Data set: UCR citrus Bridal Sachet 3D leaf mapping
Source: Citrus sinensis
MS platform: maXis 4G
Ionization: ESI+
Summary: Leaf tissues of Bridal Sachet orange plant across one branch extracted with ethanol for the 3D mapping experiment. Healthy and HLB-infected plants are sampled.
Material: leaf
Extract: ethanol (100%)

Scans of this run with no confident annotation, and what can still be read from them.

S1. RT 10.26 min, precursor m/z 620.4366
[89.0587,18.07] <C4H9O2+>|[119.0500,3.51] <C8H7O+>|[121.0652,13.49] <C8H9O+>|[131.0749,3.14]|[133.0854,23.22] <C6H13O3+>|[147.0791,9.78] <C10H11O+>|[150.0722,3.70]|[159.1241,2.01]|[163.1095,3.95]|[165.0927,5.83]|[166.0949,4.39]|[177.1115,9.85] <C8H17O4+>|[183.1042,2.45]|[207.1379,1.51] <C13H19O2+>|[207.1801,1.76]|[209.1184,3.07]|[217.1862,1.88]|[221.1394,2.45] <C10H21O5+>|[231.1628,2.26]|[233.1884,17.57]|[234.1949,4.27]|[277.2162,13.37] <C18H29O2+>|[278.2173,2.51]|[322.2518,2.13] <C23H32N+>|[353.2064,1.63]|[491.2896,3.64]|[603.4084,17.13] <C32H59O10+ (loss of NH3)>|[620.4368,100.00] <C32H62NO10+ (precursor)>
Tentatively Igepal CA, CC(C)(C)CC(C)(C)c1ccc(OCCOCCOCCOCCOCCOCCOCCOCCOCCO)cc1 (C32H58O10, [M+NH4]+).
Possible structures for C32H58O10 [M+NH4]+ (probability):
- 0.55 Igepal CA, CC(C)(C)CC(C)(C)c1ccc(OCCOCCOCCOCCOCCOCCOCCOCCOCCO)cc1
- 0.13 CCCCCCCCc1ccc(OCCOCCOCCOCCOCCOCCOCCOCCOCCO)cc1
- 0.32 other

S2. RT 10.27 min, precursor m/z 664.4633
[87.0464,0.84]|[89.0600,3.40] <C4H9O2+>|[119.0484,0.54] <C8H7O+>|[121.0632,1.67] <C8H9O+>|[133.0839,3.67] <C6H13O3+>|[134.0911,0.66]|[136.1199,0.56]|[147.0817,1.01]|[149.0977,0.76]|[165.0923,1.55]|[177.1124,2.26] <C8H17O4+>|[209.1173,0.78] <C12H17O3+>|[221.1440,0.91]|[233.1918,4.90]|[234.2024,0.52]|[243.1106,0.52]|[259.2044,0.61] <C18H27O+>|[265.1619,0.86] <C12H25O6+>|[277.2150,4.76] <C18H29O2+>|[278.2152,0.63]|[303.2391,1.17]|[535.3046,1.17] <C26H47O11+ (loss of C8H19N)>|[581.3366,0.59]|[647.4377,11.79] <C34H63O11+ (loss of NH3)>|[648.4365,7.87]|[649.4414,0.96]|[664.4619,100.00] <C34H66NO11+ (precursor)>
Tentatively Oxtoxynol-10, CC(C)(C)CC(C)(C)c1ccc(OCCOCCOCCOCCOCCOCCOCCOCCOCCOCCO)cc1 (C34H62O11, [M+NH4]+).
Possible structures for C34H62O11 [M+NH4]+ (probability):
- 0.59 Oxtoxynol-10, CC(C)(C)CC(C)(C)c1ccc(OCCOCCOCCOCCOCCOCCOCCOCCOCCOCCO)cc1
- 0.10 CCCCCCCCc1ccc(OCCOCCOCCOCCOCCOCCOCCOCCOCCOCCO)cc1
- 0.04 CCCCCC(C)(C)c1ccc(OCCOCCOCCOCCOCCOCCOCCOCCOCCOCCO)cc1
- 0.27 other

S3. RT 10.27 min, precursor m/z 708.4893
[87.0436,6.47] <C4H7O2+>|[89.0598,13.60] <C4H9O2+>|[90.0608,3.40]|[119.0467,2.40]|[119.0845,2.49] <C9H11+>|[121.0619,7.05]|[133.0871,15.83]|[134.0888,4.73]|[147.0783,6.05] <C10H11O+>|[149.0936,4.48]|[163.0730,2.24]|[163.1118,3.65] <C11H15O+>|[165.0944,7.88]|[177.1137,12.02]|[233.1906,9.95]|[253.1367,2.40]|[256.1694,2.40] <C17H22NO+>|[260.2009,2.32] <C17H26NO+>|[275.2461,2.49]|[277.2184,17.58]|[278.1853,3.65]|[278.2186,6.30]|[321.2426,3.15] <C20H33O3+>|[601.3224,3.32]|[691.4611,13.51] <C36H67O12+ (loss of NH3)>|[692.4463,4.15]|[692.4958,3.90]|[708.4860,100.00] <C36H70NO12+ (precursor)>
Ion formula C36H70NO12+; adduct and structure open. A better scan would help confirm this.

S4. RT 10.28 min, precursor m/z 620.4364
[87.0434,4.36] <C4H7O2+>|[89.0594,10.33] <C4H9O2+>|[119.0468,1.72]|[119.0841,1.72] <C9H11+>|[121.0642,2.74] <C8H9O+>|[122.0711,2.79]|[131.0657,3.39]|[133.0855,16.26] <C6H13O3+>|[165.0933,6.23]|[175.0985,1.62]|[177.1124,5.32] <C8H17O4+>|[185.0760,2.28]|[191.1051,2.03] <C12H15O2+>|[207.1030,2.53]|[209.1159,2.58] <C12H17O3+>|[221.1376,5.52] <C10H21O5+>|[233.1890,18.38]|[259.1276,1.72]|[265.1564,1.72] <C19H21O+>|[275.2330,1.67]|[277.2181,15.10]|[489.1840,1.62]|[491.2869,2.89] <C24H43O10+ (loss of C8H19N)>|[603.4137,12.51] <C32H59O10+ (loss of NH3)>|[604.3888,2.89]|[604.4302,5.22]|[612.2110,1.62]|[620.4366,100.00] <C32H62NO10+ (precursor)>
Tentatively CCCCCCCCc1ccc(OCCOCCOCCOCCOCCOCCOCCOCCOCCO)cc1 or a related isomer (C32H58O10, [M+NH4]+).
Possible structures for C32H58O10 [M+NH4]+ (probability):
- 0.30 Igepal CA, CC(C)(C)CC(C)(C)c1ccc(OCCOCCOCCOCCOCCOCCOCCOCCOCCO)cc1
- 0.25 CCCCCCCCc1ccc(OCCOCCOCCOCCOCCOCCOCCOCCOCCO)cc1
- 0.06 CC(C)CCCCCc1ccc(OCCOCCOCCOCCOCCOCCOCCOCCOCCO)cc1
- 0.39 other

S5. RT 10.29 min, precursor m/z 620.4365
[87.0435,1.76] <C4H7O2+>|[89.0585,12.38] <C4H9O2+>|[121.0657,8.51] <C8H9O+>|[133.0845,10.27] <C6H13O3+>|[134.0886,1.76]|[147.0798,3.48] <C10H11O+>|[149.0951,3.17] <C10H13O+>|[163.0679,1.28]|[163.1121,2.29] <C11H15O+>|[165.0925,4.54]|[177.1120,2.20] <C8H17O4+>|[178.1179,1.23]|[221.1351,1.59]|[233.1889,13.35]|[234.1887,2.03]|[259.2096,2.64]|[275.2345,1.32] <C19H31O+>|[277.2168,13.18] <C18H29O2+>|[278.2171,5.47]|[279.1230,1.23] <C15H19O5+>|[491.2802,3.00] <C24H43O10+ (loss of C8H19N)>|[541.9395,1.28]|[603.4130,28.34] <C32H59O10+ (loss of NH3)>|[604.3552,1.50]|[604.4212,5.29]|[605.4094,2.25]|[617.4178,1.72]|[620.4367,100.00] <C32H62NO10+ (precursor)>
Tentatively Igepal CA, CC(C)(C)CC(C)(C)c1ccc(OCCOCCOCCOCCOCCOCCOCCOCCOCCO)cc1 (C32H58O10, [M+NH4]+). Likely class: Benzene and substituted derivatives.
Possible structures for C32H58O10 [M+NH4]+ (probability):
- 0.57 Igepal CA, CC(C)(C)CC(C)(C)c1ccc(OCCOCCOCCOCCOCCOCCOCCOCCOCCO)cc1
- 0.13 CCCCCCCCc1ccc(OCCOCCOCCOCCOCCOCCOCCOCCOCCO)cc1
- 0.30 other

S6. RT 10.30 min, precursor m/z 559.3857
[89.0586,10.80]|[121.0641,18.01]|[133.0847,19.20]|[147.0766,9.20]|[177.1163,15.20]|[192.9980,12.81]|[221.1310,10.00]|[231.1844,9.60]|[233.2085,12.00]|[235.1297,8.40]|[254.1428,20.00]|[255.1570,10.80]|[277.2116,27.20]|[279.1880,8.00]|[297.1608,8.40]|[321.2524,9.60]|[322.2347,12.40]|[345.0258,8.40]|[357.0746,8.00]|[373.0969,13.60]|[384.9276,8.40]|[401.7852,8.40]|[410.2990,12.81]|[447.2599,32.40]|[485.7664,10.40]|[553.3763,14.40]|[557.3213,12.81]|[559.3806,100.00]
Best ion formula, uncertain: C30H55O9+. A better scan would help confirm this.

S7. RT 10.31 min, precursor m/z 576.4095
[87.0416,1.70]|[89.0590,9.91] <C4H9O2+ from *CCOCCO>|[90.0561,1.24]|[121.0643,4.08] <C8H9O+>|[122.0660,1.81]|[133.0864,12.89] <C6H13O3+ from *CCOCCOCCO>|[134.0898,1.85]|[149.1310,2.06] <C11H17+>|[165.0891,4.51] <C10H13O2+>|[175.0889,1.21]|[177.1151,2.06]|[209.1156,4.33] <C12H17O3+>|[221.1342,1.42]|[233.1888,10.90]|[234.1933,2.13]|[235.1291,2.63]|[243.1233,1.31] <C12H19O5+>|[277.2152,12.82] <C18H29O2+ from *CCOCCOc1ccc(C(C)(C)CC(C)(C)C)cc1>|[278.2167,3.09]|[347.1597,1.28]|[447.2595,3.05] <C22H39O9+ from *c1ccc(OCCOCCOCCOCCOCCOCCOCCOCCO)cc1>|[448.2584,1.21]|[453.3219,1.92]|[559.3015,1.53]|[559.3860,23.36] <C30H55O9+ (loss of NH3)>|[560.3832,6.46]|[561.3867,2.88]|[576.4097,100.00] <C30H58NO9+ (precursor)>
[M+NH4]+ of C30H54O9, probably Anapoe-X-114, CC(C)(C)CC(C)(C)c1ccc(OCCOCCOCCOCCOCCOCCOCCOCCO)cc1.
Possible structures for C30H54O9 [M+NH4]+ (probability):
- 0.73 Anapoe-X-114, CC(C)(C)CC(C)(C)c1ccc(OCCOCCOCCOCCOCCOCCOCCOCCO)cc1
- 0.04 CCCCCCCCc1ccc(OCCOCCOCCOCCOCCOCCOCCOCCO)cc1
- 0.23 other

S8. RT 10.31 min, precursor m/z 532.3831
[89.0600,6.50]|[121.0648,3.37] <C8H9O+>|[122.0661,1.18]|[133.0867,7.79]|[134.0851,1.55]|[147.0801,1.13]|[149.0959,1.05]|[165.0901,3.31] <C10H13O2+>|[166.0984,1.32]|[167.1076,1.03]|[177.1099,3.16]|[209.1115,2.16]|[221.1338,2.63] <C17H17+>|[233.1909,8.31]|[234.1888,1.45]|[271.1488,1.05]|[277.1895,2.10]|[277.2158,11.39] <C18H29O2+ from *CCOCCOc1ccc(C(C)(C)CC(C)(C)C)cc1>|[278.2192,2.10]|[315.1788,1.71] <C16H27O6+>|[321.2494,1.95]|[359.2050,1.55]|[403.2347,8.84] <C20H35O8+ from *c1ccc(OCCOCCOCCOCCOCCOCCOCCO)cc1>|[404.2307,2.31]|[515.3568,39.89] <C28H51O8+ (loss of NH3)>|[516.3591,9.42]|[517.3484,1.97]|[532.3845,100.00] <C28H54NO8+ (precursor)>
[M+NH4]+ of C28H50O8, probably CC(C)(C)CC(C)(C)c1ccc(OCCOCCOCCOCCOCCOCCOCCO)cc1.
Possible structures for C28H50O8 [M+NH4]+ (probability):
- 0.75 CC(C)(C)CC(C)(C)c1ccc(OCCOCCOCCOCCOCCOCCOCCO)cc1
- 0.04 CCCCCC(C)(C)c1ccc(OCCOCCOCCOCCOCCOCCOCCO)cc1
- 0.21 other

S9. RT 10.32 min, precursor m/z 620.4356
[87.0433,3.77] <C4H7O2+>|[89.0589,16.47] <C4H9O2+>|[91.0781,1.83]|[117.0721,1.61]|[121.0645,7.37] <C8H9O+>|[131.0576,1.56]|[133.0844,14.21] <C6H13O3+>|[133.1077,1.99]|[135.1090,1.83]|[136.0833,2.21]|[147.0772,7.10]|[149.0932,2.10]|[163.1143,1.61]|[165.0913,4.95] <C10H13O2+>|[177.1084,2.75]|[191.1084,2.48]|[213.8799,1.67]|[221.1420,1.61]|[233.1892,18.95]|[234.1909,3.01]|[262.9277,1.72]|[277.2166,17.22] <C18H29O2+>|[278.2217,1.78]|[317.1801,1.78]|[603.4057,18.90] <C32H59O10+ (loss of NH3)>|[604.4147,2.75]|[617.4543,1.78]|[620.4348,100.00] <C32H62NO10+ (precursor)>
Tentatively Igepal CA, CC(C)(C)CC(C)(C)c1ccc(OCCOCCOCCOCCOCCOCCOCCOCCOCCO)cc1 (C32H58O10, [M+NH4]+).
Possible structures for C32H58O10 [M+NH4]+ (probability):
- 0.56 Igepal CA, CC(C)(C)CC(C)(C)c1ccc(OCCOCCOCCOCCOCCOCCOCCOCCOCCO)cc1
- 0.13 CCCCCCCCc1ccc(OCCOCCOCCOCCOCCOCCOCCOCCOCCO)cc1
- 0.31 other

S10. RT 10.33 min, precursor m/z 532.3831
[89.0581,5.91]|[121.0636,2.96] <C8H9O+>|[133.0854,5.20]|[147.0826,2.93]|[165.0880,1.61]|[177.1120,4.83]|[209.1197,1.71]|[221.1384,1.41]|[233.1883,4.77]|[234.1941,1.22]|[253.1407,1.18]|[277.2162,5.28] <C18H29O2+ from *CCOCCOc1ccc(C(C)(C)CC(C)(C)C)cc1>|[315.1759,1.20]|[316.1815,1.39]|[321.2363,1.41]|[403.2325,9.28] <C20H35O8+ from *c1ccc(OCCOCCOCCOCCOCCOCCOCCO)cc1>|[473.3280,1.24]|[475.8067,2.89]|[476.3016,1.69]|[478.7790,1.39]|[486.8232,1.22]|[495.8540,1.04]|[515.3580,43.31] <C28H51O8+ (loss of NH3)>|[516.3539,5.85] <C27H50NO8+ (loss of CH4)>|[517.3563,1.65]|[520.3317,1.26]|[530.3655,1.55]|[532.3828,100.00] <C28H54NO8+ (precursor)>
[M+NH4]+ of C28H50O8, probably CC(C)(C)CC(C)(C)c1ccc(OCCOCCOCCOCCOCCOCCOCCO)cc1.
Possible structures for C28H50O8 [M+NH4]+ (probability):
- 0.75 CC(C)(C)CC(C)(C)c1ccc(OCCOCCOCCOCCOCCOCCOCCO)cc1
- 0.04 CCCCCC(C)(C)c1ccc(OCCOCCOCCOCCOCCOCCOCCO)cc1
- 0.21 other

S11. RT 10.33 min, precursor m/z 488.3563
[87.0415,3.53]|[121.0435,4.34]|[121.0643,10.58] <C8H9O+>|[133.0827,15.20]|[135.0774,4.75]|[147.0795,3.53]|[149.1347,4.61]|[159.1175,3.12]|[165.0891,10.72] <C10H13O2+>|[177.0884,4.07]|[177.1158,6.51]|[183.1012,2.98]|[209.1227,3.26]|[215.0583,2.85]|[222.1410,2.98]|[233.1889,17.64]|[271.1576,2.98]|[277.2177,16.28]|[278.2172,7.06]|[303.2334,2.98]|[315.1832,6.92]|[321.2676,2.98]|[359.2018,8.95] <C18H31O7+ from *c1ccc(OCCOCCOCCOCCOCCOCCO)cc1>|[360.2107,2.98]|[454.2840,3.39]|[471.3326,100.00] <C26H47O7+ (loss of NH3)>|[472.3407,21.70]|[488.3544,89.01] <C26H50NO7+ (precursor)>
[M+NH4]+ of C26H46O7, probably CC(C)(C)CC(C)(C)c1ccc(OCCOCCOCCOCCOCCOCCO)cc1.
Possible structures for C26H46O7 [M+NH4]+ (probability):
- 0.74 CC(C)(C)CC(C)(C)c1ccc(OCCOCCOCCOCCOCCOCCO)cc1
- 0.26 other

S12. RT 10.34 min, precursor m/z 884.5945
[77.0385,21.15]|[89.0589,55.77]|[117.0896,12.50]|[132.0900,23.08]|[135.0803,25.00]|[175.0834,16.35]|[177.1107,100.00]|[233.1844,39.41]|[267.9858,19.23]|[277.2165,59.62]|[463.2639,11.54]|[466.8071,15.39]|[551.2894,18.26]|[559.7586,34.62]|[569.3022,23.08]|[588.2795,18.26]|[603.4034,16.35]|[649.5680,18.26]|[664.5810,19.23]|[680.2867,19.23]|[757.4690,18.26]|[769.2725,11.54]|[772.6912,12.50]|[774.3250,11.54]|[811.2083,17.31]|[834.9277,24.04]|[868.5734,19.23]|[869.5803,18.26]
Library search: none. Formula: undetermined. Fragments with one fitting formula: 89.0589 C4H9O2+, 77.0385 C6H5+.

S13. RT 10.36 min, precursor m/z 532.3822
[89.0583,5.69]|[121.0639,3.15] <C8H9O+>|[122.0663,1.09]|[133.0865,9.62]|[147.0794,2.23] <C10H11O+>|[149.0969,1.41]|[165.0897,2.06] <C10H13O2+>|[177.1119,5.45]|[221.1402,1.26]|[233.1908,9.53]|[234.1947,1.36]|[265.1608,1.28]|[277.2159,4.51] <C18H29O2+ from *CCOCCOc1ccc(C(C)(C)CC(C)(C)C)cc1>|[278.2203,3.20]|[321.2395,3.37]|[403.2327,8.75] <C20H35O8+ from *c1ccc(OCCOCCOCCOCCOCCOCCOCCO)cc1>|[404.2305,1.38]|[515.3573,45.21] <C28H51O8+ (loss of NH3)>|[516.3562,8.87] <C27H50NO8+ (loss of CH4)>|[516.4229,1.36]|[517.3486,1.45]|[530.3278,1.02]|[532.3812,100.00] <C28H54NO8+ (precursor)>
[M+NH4]+ of C28H50O8, probably CC(C)(C)CC(C)(C)c1ccc(OCCOCCOCCOCCOCCOCCOCCO)cc1. Likely class: Benzene and substituted derivatives.
Possible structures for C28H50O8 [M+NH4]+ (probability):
- 0.75 CC(C)(C)CC(C)(C)c1ccc(OCCOCCOCCOCCOCCOCCOCCO)cc1
- 0.04 CCCCCC(C)(C)c1ccc(OCCOCCOCCOCCOCCOCCOCCO)cc1
- 0.21 other

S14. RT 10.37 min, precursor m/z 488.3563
[89.0594,15.86]|[115.0519,4.34]|[121.0643,20.20] <C8H9O+>|[133.0853,30.40]|[134.0883,4.68]|[147.0808,8.85] <C10H11O+>|[149.0958,3.67]|[159.1077,4.01]|[165.0894,7.68] <C10H13O2+>|[175.0970,4.17] <C8H15O4+>|[177.1132,15.03]|[209.1181,9.85] <C12H17O3+>|[227.1241,4.51]|[233.1882,26.05]|[234.1959,5.01]|[252.1253,5.01]|[271.1501,7.34]|[277.2206,10.69]|[330.2321,3.84]|[332.9560,5.68]|[359.2066,32.89] <C18H31O7+ from *c1ccc(OCCOCCOCCOCCOCCOCCO)cc1>|[360.2169,14.86]|[464.8105,4.34]|[471.3289,100.00] <C26H47O7+ (loss of NH3)>|[471.8335,5.34]|[472.3383,42.07]|[486.2649,7.34]|[488.3588,94.34] <C26H50NO7+ (precursor)>
[M+NH4]+ of C26H46O7, probably CC(C)(C)CC(C)(C)c1ccc(OCCOCCOCCOCCOCCOCCO)cc1. Likely class: Benzene and substituted derivatives.
Possible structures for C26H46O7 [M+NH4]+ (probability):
- 0.73 CC(C)(C)CC(C)(C)c1ccc(OCCOCCOCCOCCOCCOCCO)cc1
- 0.27 other

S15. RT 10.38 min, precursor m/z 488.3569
[80.9438,5.13]|[87.0431,7.09] <C4H7O2+>|[89.0593,14.33]|[121.0650,25.95] <C8H9O+>|[122.0656,3.92]|[133.0861,13.43]|[149.0933,8.14]|[164.9846,3.17]|[165.0895,31.08] <C10H13O2+>|[177.1060,3.17]|[177.1231,5.73] <C7H17N2O3+>|[183.0990,3.92]|[209.1223,6.18]|[233.1914,30.32]|[265.1660,4.53] <C13H21N4O2+>|[275.2364,3.77] <C19H31O+>|[277.2133,20.06] <C18H29O2+>|[308.0192,4.98]|[326.0534,4.53]|[359.2097,25.05] <C19H27N4O3+ (loss of C8H19N)>|[381.1798,3.77]|[431.2627,3.77]|[471.3288,85.06] <C27H43N4O3+ (loss of NH3)>|[471.7041,3.77]|[472.3307,11.16]|[473.3467,7.09]|[484.7249,3.62]|[488.3571,100.00] <C27H46N5O3+ (precursor)>
Best ion formula, uncertain: C27H46N5O3+.
